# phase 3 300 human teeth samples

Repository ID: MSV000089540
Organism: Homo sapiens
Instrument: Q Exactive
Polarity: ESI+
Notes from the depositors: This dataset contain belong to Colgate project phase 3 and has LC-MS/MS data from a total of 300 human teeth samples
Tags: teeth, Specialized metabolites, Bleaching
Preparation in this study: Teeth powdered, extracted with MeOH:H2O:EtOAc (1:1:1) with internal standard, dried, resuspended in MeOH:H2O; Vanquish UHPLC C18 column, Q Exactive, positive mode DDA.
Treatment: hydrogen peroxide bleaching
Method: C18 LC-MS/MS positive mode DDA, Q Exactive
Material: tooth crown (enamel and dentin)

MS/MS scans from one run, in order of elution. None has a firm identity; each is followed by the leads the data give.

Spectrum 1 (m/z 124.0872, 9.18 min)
56.0501 9 C3H6N+ (loss of C3H4N2)
58.0656 29 C3H8N+ (loss of C3H2N2)
59.0609 55 C2H7N2+ (loss of C4H3N)
68.0499 60 C4H6N+ (loss of C2H4N2)
70.0656 21 C4H8N+ (loss of C2H2N2)
81.0450 25 C4H5N2+ (loss of C2H5N)
82.0654 46 C5H8N+ (loss of CH2N2)
83.0606 28 C4H7N2+ (loss of C2H3N)
84.0638 21
84.0810 25 C5H10N+ (loss of CN2)
85.0762 72 C4H9N2+ (loss of C2HN)
86.0840 40
99.0918 15
109.0763 100
-> Ion formula C6H10N3+; adduct and structure open.

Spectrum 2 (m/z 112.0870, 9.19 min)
55.0547 5 C4H7+ (loss of CH3N3)
56.0501 27 C3H6N+ (loss of C2H4N2)
58.0656 13 C3H8N+ (loss of C2H2N2)
59.0609 15 C2H7N2+ (loss of C3H3N)
67.0295 17 C3H3N2+ (loss of C2H7N)
70.0655 69 C4H8N+ (loss of CH2N2)
71.0607 14 C3H7N2+ (loss of C2H3N)
72.0812 21 C4H10N+ (loss of CN2)
73.0400 7
73.0764 11 C3H9N2+ (loss of C2HN)
80.0496 5
83.0606 5 C4H7N2+ (loss of CH3N)
96.0809 62
97.0762 100
-> Likely formula C5H9N3 ([M+H]+, ion C5H10N3+).

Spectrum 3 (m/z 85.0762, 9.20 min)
56.0829 4
58.0657 21 C3H8N+ (loss of HCN)
68.0499 80 C4H6N+ (loss of NH3)
85.0762 100 C4H9N2+ (precursor)
-> Likely formula C4H8N2 ([M+H]+, ion C4H9N2+).

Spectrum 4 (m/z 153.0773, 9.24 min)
59.0609 8 C2H7N2+ (loss of C4H2N2O)
68.0501 11 C4H6N+ (loss of C2H3N3O)
70.0404 17
70.0655 19 C4H8N+ (loss of C2HN3O)
85.0399 18 C3H5N2O+ (loss of C3H4N2)
85.0762 8 C4H9N2+ (loss of C2N2O)
95.0607 16 C5H7N2+ (loss of CH2N2O)
110.0715 17 C5H8N3+ (loss of HNCO)
111.0669 40 C4H7N4+ (loss of C2H2O)
111.0796 14
111.0921 31
112.0507 57 C4H6N3O+ (loss of C2H3N)
112.0872 100
136.0871 32
-> Ion formula probably C6H9N4O+.

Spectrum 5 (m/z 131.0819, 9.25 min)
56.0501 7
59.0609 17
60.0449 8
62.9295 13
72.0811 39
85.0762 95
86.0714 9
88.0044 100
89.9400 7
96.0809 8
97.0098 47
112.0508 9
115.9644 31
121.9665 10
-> Ion formula probably C5H11N2O2+. Some main peaks are unassigned, so the spectrum may be mixed.

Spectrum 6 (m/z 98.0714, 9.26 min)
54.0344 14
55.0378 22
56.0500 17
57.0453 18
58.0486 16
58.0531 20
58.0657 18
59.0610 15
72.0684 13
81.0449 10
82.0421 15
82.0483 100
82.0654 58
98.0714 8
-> Ion formula C4H8N3+; adduct and structure open. Some main peaks are unassigned, so the spectrum may be mixed.

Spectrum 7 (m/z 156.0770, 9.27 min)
58.0657 4 C3H8N+ (loss of C3H2N2O2)
69.0451 36 C3H5N2+ (loss of C3H5NO2)
97.0651 4
97.0762 6 C5H9N2+ (loss of CHNO2)
98.0477 58
109.0763 7
110.0716 100 C5H8N3+ histidine immonium
111.0920 6
112.0871 6 C5H10N3+ (loss of CO2)
114.0665 4 C4H8N3O+ (loss of C2H2O)
114.1030 7
138.0666 12 C6H8N3O+ (loss of H2O)
138.1029 11
139.0746 53 C6H9N3O+•
-> [M+H]+ of C6H9N3O2, probably histidine, NC(Cc1c[nH]cn1)C(=O)O.
Chance of each structure for C6H9N3O2 [M+H]+: histidine, NC(Cc1c[nH]cn1)C(=O)O 0.78 | other 0.22

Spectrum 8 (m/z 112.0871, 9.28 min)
56.0501 23 C3H6N+ (loss of C2H4N2)
58.0656 20 C3H8N+ (loss of C2H2N2)
59.0608 11 C2H7N2+ (loss of C3H3N)
67.0296 25 C3H3N2+ (loss of C2H7N)
70.0655 89 C4H8N+ (loss of CH2N2)
71.0608 25 C3H7N2+ (loss of C2H3N)
71.0689 7
72.0639 6
72.0812 29 C4H10N+ (loss of CN2)
73.0400 20
80.0498 8
83.0607 15 C4H7N2+ (loss of CH3N)
96.0809 78
97.0762 100
-> Likely formula C5H9N3 ([M+H]+, ion C5H10N3+).

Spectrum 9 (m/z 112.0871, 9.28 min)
56.0500 32 C3H6N+ (loss of C2H4N2)
58.0656 14 C3H8N+ (loss of C2H2N2)
59.0609 15 C2H7N2+ (loss of C3H3N)
67.0296 27 C3H3N2+ (loss of C2H7N)
69.0451 10 C3H5N2+ (loss of C2H5N)
70.0655 72 C4H8N+ (loss of CH2N2)
71.0608 23 C3H7N2+ (loss of C2H3N)
72.0812 26 C4H10N+ (loss of CN2)
73.0400 17
73.0764 16 C3H9N2+ (loss of C2HN)
80.0498 9
83.0606 8 C4H7N2+ (loss of CH3N)
96.0809 72
97.0762 100
-> Likely formula C5H9N3 ([M+H]+, ion C5H10N3+).

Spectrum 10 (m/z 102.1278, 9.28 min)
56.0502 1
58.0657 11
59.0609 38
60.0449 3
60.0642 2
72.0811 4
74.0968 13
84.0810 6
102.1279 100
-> Ion formula C6H16N+; adduct and structure open.

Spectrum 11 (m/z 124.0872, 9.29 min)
58.0656 41 C3H8N+ (loss of C3H2N2)
59.0608 63 C2H7N2+ (loss of C4H3N)
68.0499 82 C4H6N+ (loss of C2H4N2)
70.0654 25 C4H8N+ (loss of C2H2N2)
81.0450 37 C4H5N2+ (loss of C2H5N)
82.0652 41 C5H8N+ (loss of CH2N2)
83.0604 42 C4H7N2+ (loss of C2H3N)
84.0558 14 C3H6N3+ (loss of C3H4)
84.0639 22
84.0809 25 C5H10N+ (loss of CN2)
85.0762 93 C4H9N2+ (loss of C2HN)
86.0840 37
99.0920 15
109.0763 100
-> Ion formula C6H10N3+; adduct and structure open.

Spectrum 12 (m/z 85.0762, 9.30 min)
54.0061 5
56.0503 6 C3H6N+ (loss of CH3N)
58.0656 14 C3H8N+ (loss of HCN)
68.0499 71 C4H6N+ (loss of NH3)
85.0762 100 C4H9N2+ (precursor)
-> Likely formula C4H8N2 ([M+H]+, ion C4H9N2+).
Chance of each structure for C4H8N2 [M+H]+: 4-aminobutanenitrile, N#CCCCN 0.06 | 2-methylpropane-1,3-diimine, CC(C=N)C=N 0.04 | other 0.90

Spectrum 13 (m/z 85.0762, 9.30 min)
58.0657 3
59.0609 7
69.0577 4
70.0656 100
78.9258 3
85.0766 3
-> Likely formula C4H8N2 ([M+H]+, ion C4H9N2+).

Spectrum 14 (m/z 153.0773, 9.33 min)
59.0611 10 C2H7N2+ (loss of C4H2N2O)
70.0403 16
70.0654 8 C4H8N+ (loss of C2HN3O)
85.0398 10 C3H5N2O+ (loss of C3H4N2)
85.0760 10 C4H9N2+ (loss of C2N2O)
95.0605 19 C5H7N2+ (loss of CH2N2O)
109.0762 12
110.0714 17 C5H8N3+ (loss of HNCO)
111.0670 33 C4H7N4+ (loss of C2H2O)
111.0795 12
111.0917 21
112.0507 52 C4H6N3O+ (loss of C2H3N)
112.0873 100
136.0875 29
-> Ion formula probably C6H9N4O+.

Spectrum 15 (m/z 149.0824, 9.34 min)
67.0296 15 C3H3N2+ (loss of C4H6N2)
68.0328 20
68.0500 15 C4H6N+ (loss of C3H3N3)
69.0450 23 C3H5N2+ (loss of C4H4N2)
81.0450 20 C4H5N2+ (loss of C3H4N2)
84.0558 8 C3H6N3+ (loss of C4H3N)
93.0449 8 C5H5N2+ (loss of C2H4N2)
109.0767 18 C6H9N2+ (loss of CN2)
110.0714 92 C5H8N3+ (loss of C2HN)
110.0836 12
111.0794 100
122.0712 16 C6H8N3+ (loss of HCN)
124.0876 21
134.0715 34
-> Ion formula probably C7H9N4+.

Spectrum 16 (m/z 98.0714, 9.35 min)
54.0344 25 C3H4N+ (loss of CH4N2)
57.0453 28 C2H5N2+ (loss of C2H3N)
71.0608 2
81.0450 96 C4H5N2+ (loss of NH3)
98.0714 100 C4H8N3+ (precursor)
-> Likely formula C4H7N3 ([M+H]+, ion C4H8N3+).

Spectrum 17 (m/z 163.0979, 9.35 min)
54.0346 6 C3H4N+ (loss of C5H7N3)
81.0449 5 C4H5N2+ (loss of C4H6N2)
82.0529 8
83.0243 100
83.0562 6
83.0607 17 C4H7N2+ (loss of C4H4N2)
107.0607 15 C6H7N2+ (loss of C2H4N2)
122.0717 19 C6H8N3+ (loss of C2H3N)
123.0795 9
124.0510 24
124.0875 87 C6H10N3+ (loss of C2HN)
125.0825 50 C5H9N4+ (loss of C3H2)
148.0876 29
149.0824 15 C7H9N4+ (loss of CH2)
-> Ion formula C8H11N4+; adduct and structure open.

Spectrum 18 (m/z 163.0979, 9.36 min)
54.0344 8 C3H4N+ (loss of C5H7N3)
81.0450 9 C4H5N2+ (loss of C4H6N2)
82.0528 5
83.0242 100
83.0607 15 C4H7N2+ (loss of C4H4N2)
107.0605 16 C6H7N2+ (loss of C2H4N2)
122.0715 22 C6H8N3+ (loss of C2H3N)
123.0792 7
123.0919 8 C7H11N2+ (loss of CN2)
124.0510 29
124.0876 86 C6H10N3+ (loss of C2HN)
125.0826 49 C5H9N4+ (loss of C3H2)
148.0872 28
149.0825 8 C7H9N4+ (loss of CH2)
-> Ion formula C8H11N4+; adduct and structure open.

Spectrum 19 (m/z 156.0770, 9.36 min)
69.0452 33 C3H5N2+ (loss of C3H5NO2)
72.0811 4
95.0858 4
97.0648 5
97.0761 9 C5H9N2+ (loss of CHNO2)
98.0477 56
109.0763 5
110.0716 100 C5H8N3+ histidine immonium
111.0918 5
112.0872 5 C5H10N3+ (loss of CO2)
114.1032 11
138.0667 13 C6H8N3O+ (loss of H2O)
138.1030 13
139.0747 42 C6H9N3O+•
-> [M+H]+ of C6H9N3O2, probably histidine, NC(Cc1c[nH]cn1)C(=O)O.
Chance of each structure for C6H9N3O2 [M+H]+: histidine, NC(Cc1c[nH]cn1)C(=O)O 0.78 | other 0.22

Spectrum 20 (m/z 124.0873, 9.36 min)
56.0501 16 C3H6N+ (loss of C3H4N2)
58.0656 31 C3H8N+ (loss of C3H2N2)
59.0609 60 C2H7N2+ (loss of C4H3N)
68.0499 52 C4H6N+ (loss of C2H4N2)
70.0655 19 C4H8N+ (loss of C2H2N2)
81.0447 20 C4H5N2+ (loss of C2H5N)
82.0654 38 C5H8N+ (loss of CH2N2)
83.0607 30 C4H7N2+ (loss of C2H3N)
84.0640 31
84.0809 19 C5H10N+ (loss of CN2)
85.0763 96 C4H9N2+ (loss of C2HN)
86.0840 32
97.0759 12 C5H9N2+ (loss of HCN)
109.0764 100
-> Ion formula C6H10N3+; adduct and structure open.

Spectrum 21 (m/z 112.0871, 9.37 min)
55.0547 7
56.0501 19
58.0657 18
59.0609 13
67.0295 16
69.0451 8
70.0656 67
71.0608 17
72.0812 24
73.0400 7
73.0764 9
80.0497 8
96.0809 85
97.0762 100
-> Likely formula C5H9N3 ([M+H]+, ion C5H10N3+).

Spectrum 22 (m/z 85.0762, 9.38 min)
58.0657 16 C3H8N+ (loss of HCN)
63.9342 5
68.0499 73 C4H6N+ (loss of NH3)
85.0763 100 C4H9N2+ (precursor)
-> Likely formula C4H8N2 ([M+H]+, ion C4H9N2+).

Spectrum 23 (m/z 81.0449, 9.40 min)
54.0344 100 C3H4N+ (loss of HCN)
75.9657 2
81.0450 56 C4H5N2+ (precursor)
-> Likely formula C4H4N2 ([M+H]+, ion C4H5N2+). This scan alone may not settle the call.
Chance of each structure for C4H4N2 [M+H]+: Pyrimidine, c1cncnc1 0.19 | Pyrazine, c1cnccn1 0.14 | Pyridazine, c1ccnnc1 0.11 | other 0.56

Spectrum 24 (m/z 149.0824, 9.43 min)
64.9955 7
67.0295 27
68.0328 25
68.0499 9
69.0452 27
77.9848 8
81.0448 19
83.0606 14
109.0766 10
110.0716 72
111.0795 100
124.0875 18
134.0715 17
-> Ion formula probably C7H9N4+.

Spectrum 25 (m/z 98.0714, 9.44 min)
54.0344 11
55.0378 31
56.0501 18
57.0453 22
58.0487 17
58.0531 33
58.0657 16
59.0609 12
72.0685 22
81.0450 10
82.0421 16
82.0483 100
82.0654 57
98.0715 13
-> Ion formula C4H8N3+; adduct and structure open. Some main peaks are unassigned, so the spectrum may be mixed.

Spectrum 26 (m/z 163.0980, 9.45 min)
54.0344 6 C3H4N+ (loss of C5H7N3)
81.0452 7 C4H5N2+ (loss of C4H6N2)
82.0528 5
83.0243 100
83.0561 5
83.0606 16 C4H7N2+ (loss of C4H4N2)
107.0606 13 C6H7N2+ (loss of C2H4N2)
122.0716 18 C6H8N3+ (loss of C2H3N)
123.0794 6
124.0510 29
124.0876 78 C6H10N3+ (loss of C2HN)
125.0826 49 C5H9N4+ (loss of C3H2)
148.0872 29
149.0823 10 C7H9N4+ (loss of CH2)
-> Ion formula C8H11N4+; adduct and structure open.

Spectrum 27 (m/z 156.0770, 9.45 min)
69.0452 44 C3H5N2+ (loss of C3H5NO2)
71.0608 7 C3H7N2+ (loss of C3H3NO2)
96.0556 6 C4H6N3+ (loss of C2H4O2)
97.0648 6
97.0760 12 C5H9N2+ (loss of CHNO2)
98.0477 40
109.0764 6
110.0715 100 C5H8N3+ histidine immonium
111.0917 5
112.0878 8 C5H10N3+ (loss of CO2)
114.1029 14
138.0670 10 C6H8N3O+ (loss of H2O)
138.1030 9
139.0749 38 C6H9N3O+•
-> [M+H]+ of C6H9N3O2, probably histidine, NC(Cc1c[nH]cn1)C(=O)O.
Chance of each structure for C6H9N3O2 [M+H]+: histidine, NC(Cc1c[nH]cn1)C(=O)O 0.78 | other 0.22

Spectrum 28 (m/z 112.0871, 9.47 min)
56.0500 28 C3H6N+ (loss of C2H4N2)
58.0657 13 C3H8N+ (loss of C2H2N2)
59.0610 11 C2H7N2+ (loss of C3H3N)
67.0296 19 C3H3N2+ (loss of C2H7N)
69.0452 8 C3H5N2+ (loss of C2H5N)
70.0655 71 C4H8N+ (loss of CH2N2)
71.0608 10 C3H7N2+ (loss of C2H3N)
72.0811 25 C4H10N+ (loss of CN2)
73.0400 14
73.0762 11 C3H9N2+ (loss of C2HN)
80.0498 7
83.0606 7 C4H7N2+ (loss of CH3N)
96.0809 68
97.0763 100
-> Likely formula C5H9N3 ([M+H]+, ion C5H10N3+).

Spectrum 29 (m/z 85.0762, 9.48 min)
58.0657 17 C3H8N+ (loss of HCN)
68.0499 69 C4H6N+ (loss of NH3)
83.0606 6
85.0763 100 C4H9N2+ (precursor)
-> Likely formula C4H8N2 ([M+H]+, ion C4H9N2+).
Chance of each structure for C4H8N2 [M+H]+: 4-aminobutanenitrile, N#CCCCN 0.12 | 3,4-dihydro-2H-pyrrol-5-amine, NC1=NCCC1 0.04 | other 0.84
